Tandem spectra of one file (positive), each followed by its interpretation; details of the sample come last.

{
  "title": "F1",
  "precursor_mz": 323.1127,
  "ms2": [[69.0343,1],[83.0499,2],[89.0392,4,"C7H5+"],[111.0444,3],[117.0339,20,"C8H5O+"],[134.0364,1],[137.0600,6,"C8H9O2+"],[145.0286,56,"C9H5O2+"],[149.0599,7,"C9H9O2+"],[177.0548,100,"C10H9O3+"],[186.0547,2],[231.0653,6,"C13H11O4+ loss of C3H8O3"],[247.0604,3],[305.1023,11,"C16H17O6+ loss of H2O"]]
}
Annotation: [M+H-H2O]+ of C16H20O8; a weak lead is COc1cc(C=CC(=O)OC2C(C)OC(O)C(O)C2O)ccc1O or something close to it. Energy setting: 27.5.
Chance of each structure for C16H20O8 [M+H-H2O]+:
  COc1cc(C=CC(=O)OC2C(C)OC(O)C(O)C2O)ccc1O: 40%
  COc1cc(C=CC(=O)OC2C(O)C(C)OC(O)C2O)ccc1O: 6%
  COc1cc(C=CC(=O)OC2C(O)OC(C)C(O)C2O)ccc1O: 6%
  something else: 48%

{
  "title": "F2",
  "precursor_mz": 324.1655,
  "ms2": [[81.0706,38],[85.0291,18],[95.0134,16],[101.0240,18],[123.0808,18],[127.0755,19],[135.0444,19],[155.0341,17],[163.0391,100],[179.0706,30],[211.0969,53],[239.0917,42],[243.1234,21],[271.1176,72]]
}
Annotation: Low-mass fragments fit 127.0755 C7H11O2+, 123.0808 C8H11O+, 101.0240 C4H5O3+, 95.0134 C5H3O2+, 85.0291 C4H5O2+, 81.0706 C6H9+. No formula scored well. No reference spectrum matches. Energy setting: 27.5.

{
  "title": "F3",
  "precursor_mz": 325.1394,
  "ms2": [[69.0343,23,"C4H5O+"],[71.0499,6,"C4H7O+"],[81.0342,19,"C5H5O+"],[99.0446,7,"C5H7O2+"],[135.0442,10,"C8H7O2+"],[145.0286,11,"C9H5O2+"],[145.0760,7,"C9H9N2+"],[147.0918,8,"C9H11N2+"],[163.0391,93,"C9H7O3+"],[173.0711,12,"C10H9N2O+"],[175.0868,6,"C10H11N2O+"],[191.0816,100,"C10H11N2O2+ from *n1c(=O)c(=O)[nH]c2cc(C)c(C)cc21"],[307.1289,36,"C15H19N2O5+ loss of H2O"],[325.1394,33,"C15H21N2O6+ precursor"]]
}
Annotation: [M+H]+ of C15H20N2O6, probably Quinoxalinedione + 2Methyl +, Cc1cc2[nH]c(=O)c(=O)n(CC(O)C(O)C(O)CO)c2cc1C. Likely class: Diazanaphthalenes. Energy setting: 27.5.
Chance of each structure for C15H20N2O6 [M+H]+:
  Quinoxalinedione + 2Methyl +, Cc1cc2[nH]c(=O)c(=O)n(CC(O)C(O)C(O)CO)c2cc1C: 75%
  something else: 25%

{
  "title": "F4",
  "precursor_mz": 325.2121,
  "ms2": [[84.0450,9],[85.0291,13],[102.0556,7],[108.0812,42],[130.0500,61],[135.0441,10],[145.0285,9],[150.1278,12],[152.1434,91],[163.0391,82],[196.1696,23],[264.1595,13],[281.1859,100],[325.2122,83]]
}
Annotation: Precursor loses C5H7NO3 to 196.1696. Low-mass fragments fit 152.1434 C10H18N+, 150.1278 C10H16N+, 130.0500 C5H8NO3+, 108.0812 C7H10N+, 102.0556 C4H8NO2+, 85.0291 C4H5O2+, 84.0450 C4H6NO+. No formula scored well. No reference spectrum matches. Energy setting: 27.5.

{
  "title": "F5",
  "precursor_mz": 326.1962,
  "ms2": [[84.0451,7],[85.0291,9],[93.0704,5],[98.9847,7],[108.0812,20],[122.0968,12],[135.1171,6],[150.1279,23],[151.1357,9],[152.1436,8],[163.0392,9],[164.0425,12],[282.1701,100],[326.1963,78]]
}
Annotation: Ranked ion formulas (unconfirmed): C17H28NO5+ (score 0.73, explains 87%). Under C17H28NO5+: main product ions: 282.1701 C15H24NO4+, 163.0392 C9H7O3+, 152.1436 C10H18N+, 150.1279 C10H16N+, 135.1171 C10H15+, 122.0968 C8H12N+, 108.0812 C7H10N+, 93.0704 C7H9+, 85.0291 C4H5O2+, 84.0451 C4H6NO+. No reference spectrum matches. Energy setting: 27.5.

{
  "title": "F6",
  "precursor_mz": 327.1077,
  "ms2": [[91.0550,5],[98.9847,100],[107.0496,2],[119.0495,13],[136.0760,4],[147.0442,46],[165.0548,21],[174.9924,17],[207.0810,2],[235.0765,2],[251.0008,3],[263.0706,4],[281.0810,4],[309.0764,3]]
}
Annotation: Ion formula C15H19O8+; adduct and structure open. Much of the strong signal is not assigned to this ion. Energy setting: 27.5.

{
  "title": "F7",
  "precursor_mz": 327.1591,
  "ms2": [[81.0706,19,"C6H9+"],[98.9847,84],[155.0858,9,"C12H11+"],[174.9924,12],[183.0809,8,"C13H11O+"],[217.0863,7,"C13H13O3+"],[229.0862,8,"C14H13O3+ loss of C6H10O"],[241.0861,51,"C15H13O3+ loss of C5H10O"],[243.1023,8,"C15H15O3+ loss of C5H8O"],[259.0967,42,"C15H15O4+ loss of C5H8"],[267.1021,11,"C17H15O3+ loss of C3H8O"],[285.1125,9,"C17H17O4+ loss of C3H6"],[309.1482,18,"C20H21O3+ loss of H2O"],[327.1592,100,"C20H23O4+ precursor"]]
}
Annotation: Ion formula C20H23O4+; adduct and structure open. Energy setting: 27.5.

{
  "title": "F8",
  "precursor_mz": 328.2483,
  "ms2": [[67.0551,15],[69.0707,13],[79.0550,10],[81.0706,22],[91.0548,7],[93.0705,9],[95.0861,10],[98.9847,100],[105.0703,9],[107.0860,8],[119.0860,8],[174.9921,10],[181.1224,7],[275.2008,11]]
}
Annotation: Ion C18H34NO4+, likely [M+NH4]+ of C18H30O4; structure open. Much of the strong signal is not assigned to this ion. Energy setting: 27.5.

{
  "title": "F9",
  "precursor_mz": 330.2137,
  "ms2": [[60.0565,14],[70.0660,43,"C4H8N+"],[72.0816,6,"C4H10N+"],[86.0971,61,"C5H12N+"],[98.9847,100],[112.0874,7,"C5H10N3+"],[116.0709,17,"C5H10NO2+"],[128.1072,49,"C7H14NO+"],[130.0980,6,"C5H12N3O+"],[139.0391,9,"C7H7O3+"],[158.0927,19,"C6H12N3O2+"],[175.1191,37,"C6H15N4O2+"],[176.9894,7],[330.2137,96,"C14H28N5O4+ precursor"]]
}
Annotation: Ion C14H28N5O4+, likely [M+H]+ of C14H27N5O4; structure open. Energy setting: 27.5.

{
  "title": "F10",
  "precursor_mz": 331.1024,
  "ms2": [[81.0706,26,"C6H9+"],[83.0611,12],[85.0291,16,"C4H5O2+"],[129.0660,20],[151.0392,14,"C8H7O3+"],[156.0845,15],[157.0685,12],[169.0498,100,"C8H9O4+"],[174.0951,16],[181.0496,15,"C9H9O4+"],[193.0496,20,"C10H9O4+"],[211.0603,16,"C10H11O5+"],[235.0605,18,"C12H11O5+ loss of C2H8O4"],[247.0607,18,"C13H11O5+ loss of CH8O4"]]
}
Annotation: [M+H]+ of C14H18O9; a weak lead is Myrciaphenone A, CC(=O)c1c(O)cc(O)cc1OC1OC(CO)C(O)C(O)C1O or something close to it. Likely class: Organooxygen compounds. Energy setting: 27.5.
Chance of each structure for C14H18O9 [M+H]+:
  Myrciaphenone A, CC(=O)c1c(O)cc(O)cc1OC1OC(CO)C(O)C(O)C1O: 13%
  something else: 87%

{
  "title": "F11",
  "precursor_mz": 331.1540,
  "ms2": [[91.0549,24,"C7H7+"],[98.9847,100],[119.0497,15,"C8H7O+"],[137.0599,64,"C8H9O2+"],[151.0755,90,"C9H11O2+"],[163.0755,17,"C10H11O2+"],[189.0913,27,"C12H13O2+"],[195.0805,25,"C14H11O+"],[227.1067,28,"C15H15O2+"],[253.1223,14,"C17H17O2+ loss of C2H6O3"],[255.1016,27,"C16H15O3+ loss of C3H8O2"],[285.1125,17,"C17H17O4+ loss of C2H6O"],[287.1281,49,"C17H19O4+ loss of C2H4O"],[313.1435,14,"C19H21O4+ loss of H2O"]]
}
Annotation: Ion C19H23O5+, likely [M+H]+ of C19H22O5; structure open. Energy setting: 27.5.

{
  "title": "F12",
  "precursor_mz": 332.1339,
  "ms2": [[67.0549,3],[69.0344,7,"C4H5O+"],[85.0291,8,"C4H5O2+"],[97.0288,3],[106.0657,6,"C7H8N+"],[108.0812,100,"C7H10N+"],[123.0682,4],[124.0760,15,"C7H10NO+"],[134.0604,14,"C8H8NO+"],[136.0759,13,"C8H10NO+"],[152.0708,81,"C8H10NO2+"],[170.0812,19,"C8H12NO3+"],[314.1234,40,"C14H20NO7+ loss of H2O"],[332.1348,77,"C14H22NO8+ precursor"]]
}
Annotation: [M+H]+ of C14H21NO8; a weak lead is Pyridoxine + O-Hex, Cc1ncc(COC2OC(CO)C(O)C(O)C2O)c(CO)c1O or something close to it. Likely class: Pyridines and derivatives. Energy setting: 27.5.
Chance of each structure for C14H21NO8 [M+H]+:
  Pyridoxine + O-Hex, Cc1ncc(COC2OC(CO)C(O)C(O)C2O)c(CO)c1O: 24%
  Cc1ncc(COCC2OC(O)C(O)C(O)C2O)c(CO)c1O: 6%
  Cc1ncc(COC2(CO)OC(CO)C(O)C2O)c(CO)c1O: 4%
  something else: 66%

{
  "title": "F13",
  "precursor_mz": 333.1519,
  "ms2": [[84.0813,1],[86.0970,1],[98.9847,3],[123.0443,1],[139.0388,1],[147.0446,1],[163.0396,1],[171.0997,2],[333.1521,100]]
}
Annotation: Precursor loses C6H10O5 to 171.0997. Low-mass fragments fit 123.0443 C7H7O2+, 86.0970 C5H12N+, 84.0813 C5H10N+. Possible markers: 86.0970 (leucine or isoleucine immonium), 84.0813 (lysine or pipecolate immonium). No formula scored well. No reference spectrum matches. Energy setting: 27.5.

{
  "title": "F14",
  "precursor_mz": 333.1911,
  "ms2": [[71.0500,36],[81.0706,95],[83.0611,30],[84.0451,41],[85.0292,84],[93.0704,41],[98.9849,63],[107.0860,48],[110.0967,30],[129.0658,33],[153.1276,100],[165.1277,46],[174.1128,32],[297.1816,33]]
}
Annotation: Precursor loses C6H12O6 to 153.1276. Low-mass fragments fit 174.1128 C8H16NO3+, 165.1277 C11H17O+, 153.1276 C10H17O+, 129.0658 C5H9N2O2+, 110.0967 C7H12N+, 107.0860 C8H11+, 93.0704 C7H9+, 85.0292 C4H5O2+, 84.0451 C4H6NO+, 83.0611 C4H7N2+, 81.0706 C6H9+, 71.0500 C4H7O+. Possible markers: 84.0451 (glutamate or glutamine fragment). No formula scored well. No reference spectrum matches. Energy setting: 27.5.

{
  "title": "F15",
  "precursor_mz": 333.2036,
  "ms2": [[67.0550,1,"C5H7+"],[91.0547,1,"C7H7+"],[98.9847,9],[100.9886,1],[107.0861,1,"C8H11+"],[137.0599,2,"C8H9O2+"],[143.0857,1,"C11H11+"],[149.0233,1],[176.9894,1],[193.0496,1],[235.1299,1],[237.0064,1],[302.2417,1],[333.2038,100,"C18H30NaO4+ precursor"]]
}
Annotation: Ion formula probably C18H30NaO4+. Energy setting: 27.5.

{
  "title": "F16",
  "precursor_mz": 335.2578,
  "ms2": [[55.0551,14,"C4H7+"],[57.0344,15,"C3H5O+"],[67.0551,56,"C5H7+"],[69.0707,13,"C5H9+"],[79.0549,27,"C6H7+"],[81.0706,60,"C6H9+"],[91.0548,14,"C7H7+"],[93.0705,32,"C7H9+"],[95.0861,44,"C7H11+"],[107.0860,16,"C8H11+"],[109.1015,20,"C8H13+"],[121.1015,14,"C9H13+"],[135.1166,9,"C10H15+"],[335.2580,100,"C21H35O3+ precursor"]]
}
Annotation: Tentatively the lipid MG 18:3 (C21H36O4, [M+H-H2O]+). Energy setting: 27.5.

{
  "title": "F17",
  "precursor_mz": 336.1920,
  "ms2": [[69.0707,5,"C5H9+"],[70.0660,4],[86.0972,100,"C5H12N+"],[95.0859,1],[103.0550,2],[111.1174,4,"C8H15+"],[120.0811,52,"C8H10N+"],[131.0500,2],[139.1121,5,"C9H15O+"],[143.1181,78,"C7H15N2O+"],[149.0601,1],[157.1226,8,"C9H17O2+"],[166.0865,34,"C9H12NO2+"],[171.1130,23,"C8H15N2O2+"]]
}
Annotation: [M+H]+ of C17H25N3O4; a weak lead is Gly-Leu-Phe, CC(C)CC(NC(=O)CN)C(=O)NC(Cc1ccccc1)C(=O)O or something close to it. Energy setting: 27.5.
Chance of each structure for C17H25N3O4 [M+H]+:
  Gly-Ile-Phe, CCC(C)C(NC(=O)CN)C(=O)NC(Cc1ccccc1)C(=O)O: 22%
  Gly-Leu-Phe, CC(C)CC(NC(=O)CN)C(=O)NC(Cc1ccccc1)C(=O)O: 19%
  something else: 59%

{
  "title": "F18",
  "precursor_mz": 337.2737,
  "ms2": [[55.0551,25,"C4H7+"],[57.0344,18,"C3H5O+"],[67.0551,55,"C5H7+"],[69.0707,32,"C5H9+"],[79.0550,15,"C6H7+"],[81.0706,54,"C6H9+"],[83.0863,15,"C6H11+"],[91.0549,9,"C7H7+"],[93.0705,13,"C7H9+"],[95.0861,34,"C7H11+"],[105.0703,7,"C8H9+"],[107.0861,7,"C8H11+"],[109.1017,14,"C8H13+"],[337.2738,100,"C21H37O3+ precursor"]]
}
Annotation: Likely the lipid MG 18:2 (C21H38O4, [M+H-H2O]+). Energy setting: 27.5.

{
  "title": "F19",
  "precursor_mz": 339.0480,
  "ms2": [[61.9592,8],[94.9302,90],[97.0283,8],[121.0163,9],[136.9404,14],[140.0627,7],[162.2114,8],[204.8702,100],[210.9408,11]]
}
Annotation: Reads as inorganic or metal-containing ion. Energy setting: 27.5.

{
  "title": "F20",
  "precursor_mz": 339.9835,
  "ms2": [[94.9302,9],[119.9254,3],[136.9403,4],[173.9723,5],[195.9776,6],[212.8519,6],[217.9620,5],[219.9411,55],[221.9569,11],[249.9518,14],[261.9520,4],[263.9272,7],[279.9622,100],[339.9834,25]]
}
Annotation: Reads as inorganic or metal-containing ion. Energy setting: 27.5.

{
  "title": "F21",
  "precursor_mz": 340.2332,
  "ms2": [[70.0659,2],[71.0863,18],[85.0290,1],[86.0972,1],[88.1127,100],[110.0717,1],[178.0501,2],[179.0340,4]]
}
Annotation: Low-mass fragments fit 88.1127 C5H14N+, 71.0863 C5H11+. Ranked ion formulas (unconfirmed): C15H34NO7+ (score 0.82, explains 95%). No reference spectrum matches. Energy setting: 27.5.

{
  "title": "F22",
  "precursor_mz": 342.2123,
  "ms2": [[55.0551,8,"C4H7+"],[57.0708,11,"C4H9+"],[61.0292,2],[69.0342,3],[70.0658,4],[83.0862,3],[85.0291,14,"C4H5O2+"],[89.0604,30,"C4H9O2+"],[97.0290,3],[101.0967,14,"C6H13O+"],[107.0707,28,"C4H11O3+"],[127.0393,2],[145.0498,2],[163.1330,100,"C8H19O3+"]]
}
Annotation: Likely CCCCOCCOCCOC1OC(CO)C(O)C(O)C1O or a close isomer (C14H28O8, [M+NH4]+). Likely class: Organooxygen compounds. Energy setting: 27.5.
Chance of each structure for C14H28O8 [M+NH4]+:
  CCCCOCCOCCOC1OC(CO)C(O)C(O)C1O: 74%
  something else: 26%

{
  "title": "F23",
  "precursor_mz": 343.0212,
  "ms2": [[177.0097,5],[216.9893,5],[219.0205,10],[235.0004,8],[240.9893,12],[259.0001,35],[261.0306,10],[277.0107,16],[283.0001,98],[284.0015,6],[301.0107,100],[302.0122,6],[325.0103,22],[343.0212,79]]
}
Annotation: Reads as metal adduct ion. Energy setting: 27.5.

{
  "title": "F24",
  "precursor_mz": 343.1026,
  "ms2": [[69.0344,7,"C4H5O+"],[71.0739,2],[85.0290,2],[89.0390,4],[107.0494,2],[117.0338,7,"C8H5O+"],[127.0394,4],[135.0443,12,"C8H7O2+"],[145.0287,11,"C9H5O2+"],[147.0443,4],[163.0392,100,"C9H7O3+"],[165.0550,2],[181.0502,5,"C9H9O4+"],[307.0803,2]]
}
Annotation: [M+H]+ of C15H18O9; a weak lead is Caffeic acid hexoside, O=C(C=Cc1ccc(O)c(O)c1)OC1OC(CO)C(O)C(O)C1O or something close to it. Likely class: Cinnamic acids and derivatives. Energy setting: 27.5.
Chance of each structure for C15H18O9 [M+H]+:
  Caffeic acid hexoside, O=C(C=Cc1ccc(O)c(O)c1)OC1OC(CO)C(O)C(O)C1O: 59%
  Caffeic acid 3-glucoside, O=C(O)C=Cc1ccc(O)c(OC2OC(CO)C(O)C(O)C2O)c1: 4%
  something else: 37%

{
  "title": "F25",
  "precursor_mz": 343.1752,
  "ms2": [[69.0343,13,"C4H5O+"],[81.0706,18,"C6H9+"],[85.0291,32,"C4H5O2+"],[93.0705,9,"C7H9+"],[95.0497,20,"C6H7O+"],[105.0704,9,"C8H9+"],[107.0860,11,"C8H11+"],[121.1015,13,"C9H13+"],[125.0599,11,"C7H9O2+"],[142.0322,11],[145.1012,17,"C11H13+"],[162.0220,10],[163.1118,100,"C11H15O+"],[181.1223,17,"C11H17O2+"]]
}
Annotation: Ion C17H27O7+, likely [M+H]+ of C17H26O7; structure open. Energy setting: 27.5.
Chance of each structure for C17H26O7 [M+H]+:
  Jasmolone glucoside, CCC=CCC1=C(C)C(OC2OC(CO)C(O)C(O)C2O)CC1=O: 13%
  something else: 87%

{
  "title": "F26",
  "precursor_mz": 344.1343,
  "ms2": [[69.0342,1],[85.0292,5,"C4H5O2+"],[91.0549,7,"C7H7+"],[97.0292,1],[119.0496,22,"C8H7O+"],[133.0867,1],[147.0443,100,"C9H7O2+"],[165.0550,56,"C9H9O3+"],[165.0757,1],[180.0887,1]]
}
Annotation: [M+NH4]+ of C15H18O8; a weak lead is Coumaroyl Hexoside, O=C(C=Cc1ccc(O)cc1)OC1OC(CO)C(O)C(O)C1O or something close to it. Likely class: Cinnamic acids and derivatives. Energy setting: 27.5.
Chance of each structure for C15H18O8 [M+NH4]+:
  Coumaroyl Hexoside, O=C(C=Cc1ccc(O)cc1)OC1OC(CO)C(O)C(O)C1O: 55%
  O=C(C=Cc1ccccc1O)OC1OC(CO)C(O)C(O)C1O: 5%
  O=C(C=Cc1ccc(O)cc1)OCC1OC(O)C(O)C(O)C1O: 4%
  O=C(O)C=Cc1ccc(OC2OC(CO)C(O)C(O)C2O)cc1: 4%
  something else: 32%

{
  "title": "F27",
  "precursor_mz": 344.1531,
  "ms2": [[72.0816,4],[86.0067,4],[86.0971,9,"C5H12N+"],[91.0549,4],[93.0704,8,"C7H9+"],[121.0652,7,"C8H9O+"],[122.0274,7,"C3H8NO2S+"],[123.0807,4,"C8H11O+"],[132.0117,6,"C4H6NO2S+"],[135.1170,4],[149.0599,100,"C9H9O2+"],[185.1648,5],[205.1225,68,"C13H17O2+"],[344.1524,5,"C16H26NO5S+ precursor"]]
}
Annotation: Ion formula probably C16H26NO5S+. Energy setting: 27.5.

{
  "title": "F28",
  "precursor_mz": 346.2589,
  "ms2": [[67.0551,48,"C5H7+"],[69.0707,24,"C5H9+"],[79.0550,20,"C6H7+"],[81.0706,44,"C6H9+"],[91.0549,19,"C7H7+"],[93.0706,22,"C7H9+"],[95.0861,21,"C7H11+"],[105.0706,20,"C8H9+"],[107.0859,25,"C8H11+"],[109.1016,36,"C8H13+"],[173.1176,59,"C9H17O3+"],[185.0446,100],[195.1378,23],[275.2006,54,"C18H27O2+ loss of H9NO3"]]
}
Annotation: Ion C18H36NO5+, likely [M+NH4]+ of C18H32O5; structure open. Energy setting: 27.5.

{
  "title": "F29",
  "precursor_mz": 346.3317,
  "ms2": [[56.0504,8,"C3H6N+"],[57.0708,6,"C4H9+"],[58.0660,5,"C3H8N+"],[70.0660,3,"C4H8N+"],[71.0863,3,"C5H11+"],[74.0609,8,"C3H8NO+"],[88.0763,35,"C4H10NO+"],[118.0867,5,"C5H12NO2+"],[122.0816,4,"C4H12NO3+"],[185.0448,5],[284.2950,7,"C18H38NO+ loss of C2H6O2"],[298.3105,26,"C19H40NO+ loss of CH4O2"],[328.3215,2,"C20H42NO2+ loss of H2O"],[346.3318,100,"C20H44NO3+ precursor"]]
}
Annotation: [M+H]+ of C20H43NO3; a weak lead is N,N-bis(2-hydroxyethyl)hexadecan-1-amine oxide, CCCCCCCCCCCCCCCC[N+]([O-])(CCO)CCO or something close to it. Energy setting: 27.5.
Chance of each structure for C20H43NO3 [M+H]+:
  N,N-bis(2-hydroxyethyl)hexadecan-1-amine oxide, CCCCCCCCCCCCCCCC[N+]([O-])(CCO)CCO: 59%
  something else: 41%

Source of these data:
Organism listed for the study: Pleuropterus multiflorus
Acquired on: Q Exactive
Dataset: Reference metabolome of Pleuropterus multiflorus, several tissues, redundant spectra removed
